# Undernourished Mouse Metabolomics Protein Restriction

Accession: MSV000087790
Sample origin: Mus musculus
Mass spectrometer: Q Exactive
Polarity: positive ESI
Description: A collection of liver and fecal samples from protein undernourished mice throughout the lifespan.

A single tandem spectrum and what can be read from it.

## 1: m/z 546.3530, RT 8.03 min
{"ms2": [[546.3519,100,"C26H54NNaO7P+ precursor"],[393.8314,4],[373.4514,4],[361.2746,19],[341.3043,16,"C21H41O3+"],[277.0520,4],[266.8332,4],[178.9500,4],[146.9813,64,"C2H5NaO4P+"],[119.0856,4,"C9H11+"],[107.0855,5,"C8H11+"],[106.0496,5,"C3H8NO3+"],[104.1072,6,"C5H14NO+"],[98.9834,6],[97.9219,5],[95.0853,15,"C7H11+"],[93.0699,5,"C7H9+"],[91.0541,9,"C7H7+"],[88.0393,11,"C3H6NO2+"],[86.0962,35,"C5H12N+"],[85.1009,10,"C6H13+"],[81.0698,12,"C6H9+"],[79.0539,6,"C6H7+"],[71.0854,17,"C5H11+"],[71.0729,4],[69.0699,9,"C5H9+"],[67.0544,11,"C5H7+"],[60.0446,4,"C2H6NO+"],[57.0700,26,"C4H9+"],[57.0336,8,"C3H5O+"],[55.0544,8,"C4H7+"]]}
-> Probably PC O-18:0, C26H54NO7P, as [M+Na]+. (p = 0.83)
